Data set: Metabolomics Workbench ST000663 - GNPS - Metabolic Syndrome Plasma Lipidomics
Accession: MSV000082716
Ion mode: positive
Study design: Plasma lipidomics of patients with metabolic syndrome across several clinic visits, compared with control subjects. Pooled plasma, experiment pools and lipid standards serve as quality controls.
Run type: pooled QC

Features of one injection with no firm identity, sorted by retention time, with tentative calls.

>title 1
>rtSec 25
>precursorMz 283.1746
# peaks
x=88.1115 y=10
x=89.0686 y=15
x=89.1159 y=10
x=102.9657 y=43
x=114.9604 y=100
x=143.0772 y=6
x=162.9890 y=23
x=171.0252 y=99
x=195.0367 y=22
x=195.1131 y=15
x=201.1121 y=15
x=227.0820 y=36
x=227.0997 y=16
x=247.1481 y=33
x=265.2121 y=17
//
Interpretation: Tentative composition C12H27O7+. This spectrum alone may not be enough to confirm it.

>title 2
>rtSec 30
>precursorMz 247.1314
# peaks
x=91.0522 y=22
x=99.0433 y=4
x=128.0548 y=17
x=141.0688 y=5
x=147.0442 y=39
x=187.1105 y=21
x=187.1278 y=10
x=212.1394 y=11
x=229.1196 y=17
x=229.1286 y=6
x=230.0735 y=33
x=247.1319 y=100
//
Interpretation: Mass differences fit C2H4O2 to 187.1105. Fragments with one fitting formula: 141.0688 C11H9+. No confident formula. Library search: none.

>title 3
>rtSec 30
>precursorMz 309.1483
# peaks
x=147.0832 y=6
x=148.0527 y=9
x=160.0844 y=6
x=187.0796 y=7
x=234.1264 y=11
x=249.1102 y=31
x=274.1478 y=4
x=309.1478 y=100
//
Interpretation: Tentative composition C20H21O3+. Another ion of the same compound would help confirm this.

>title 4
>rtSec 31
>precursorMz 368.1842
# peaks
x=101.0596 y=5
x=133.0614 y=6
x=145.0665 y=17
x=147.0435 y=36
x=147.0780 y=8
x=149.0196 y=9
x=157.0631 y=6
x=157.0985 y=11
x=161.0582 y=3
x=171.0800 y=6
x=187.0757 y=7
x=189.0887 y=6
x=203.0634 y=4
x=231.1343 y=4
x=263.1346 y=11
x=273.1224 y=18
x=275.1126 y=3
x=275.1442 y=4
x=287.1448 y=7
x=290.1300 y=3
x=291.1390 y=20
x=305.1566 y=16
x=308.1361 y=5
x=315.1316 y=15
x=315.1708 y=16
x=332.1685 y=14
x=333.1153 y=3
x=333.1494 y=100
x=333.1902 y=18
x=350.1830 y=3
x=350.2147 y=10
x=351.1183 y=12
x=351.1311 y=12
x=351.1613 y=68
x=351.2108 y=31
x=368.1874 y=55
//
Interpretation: Tentative composition C22H26NO4+.

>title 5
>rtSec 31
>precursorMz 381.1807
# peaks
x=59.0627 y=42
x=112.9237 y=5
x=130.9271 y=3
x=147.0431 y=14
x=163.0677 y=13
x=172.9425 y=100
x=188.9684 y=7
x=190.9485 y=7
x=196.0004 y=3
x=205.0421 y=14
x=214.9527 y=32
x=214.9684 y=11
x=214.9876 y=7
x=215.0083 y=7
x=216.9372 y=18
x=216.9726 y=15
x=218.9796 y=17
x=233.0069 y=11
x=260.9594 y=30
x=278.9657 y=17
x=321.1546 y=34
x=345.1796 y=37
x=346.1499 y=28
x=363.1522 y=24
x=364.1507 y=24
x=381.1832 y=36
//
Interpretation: Tentative composition C22H25N2O4+. Much of the strong signal is not assigned to this ion.

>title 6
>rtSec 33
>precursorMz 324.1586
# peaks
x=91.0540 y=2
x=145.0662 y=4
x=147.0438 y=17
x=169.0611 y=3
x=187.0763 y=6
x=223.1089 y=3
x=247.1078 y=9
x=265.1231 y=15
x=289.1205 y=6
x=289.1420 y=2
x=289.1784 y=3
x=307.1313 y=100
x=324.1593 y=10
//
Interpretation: Tentative composition C20H22NO3+. Estimated probability 0.78.
Peaks:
  324.1593: precursor
  307.1313: C20H19O3+ (NH3 lost)
  289.1205: C20H17O2+ (H2O + NH3 lost)
  265.1231: C18H17O2+ (C2H5NO lost)
  147.0438: C9H7O2+

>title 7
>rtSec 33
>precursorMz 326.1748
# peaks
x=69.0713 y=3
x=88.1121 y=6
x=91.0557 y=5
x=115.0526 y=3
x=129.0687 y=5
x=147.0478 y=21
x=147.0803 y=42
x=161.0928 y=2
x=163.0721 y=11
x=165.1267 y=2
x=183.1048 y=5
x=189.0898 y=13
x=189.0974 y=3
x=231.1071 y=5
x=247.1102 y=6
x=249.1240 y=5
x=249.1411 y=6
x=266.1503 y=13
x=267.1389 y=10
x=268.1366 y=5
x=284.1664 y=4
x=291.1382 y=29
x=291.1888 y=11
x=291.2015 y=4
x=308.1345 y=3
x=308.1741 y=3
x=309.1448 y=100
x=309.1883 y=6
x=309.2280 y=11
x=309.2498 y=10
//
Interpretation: Tentative composition C20H24NO3+.

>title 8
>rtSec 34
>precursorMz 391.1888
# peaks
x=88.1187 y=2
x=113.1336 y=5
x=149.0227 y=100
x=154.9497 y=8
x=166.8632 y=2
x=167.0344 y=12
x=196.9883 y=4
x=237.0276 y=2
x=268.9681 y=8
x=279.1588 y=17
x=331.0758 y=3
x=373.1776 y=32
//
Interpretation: Mass differences fit H2O to 373.1776. Tentative formulas, best first: C25H27O4+ (57% of fragment height). Under C25H27O4+: fragment formulas: 373.1776 C25H25O3+, 167.0344 C8H7O4+, 149.0227 C8H5O3+. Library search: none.
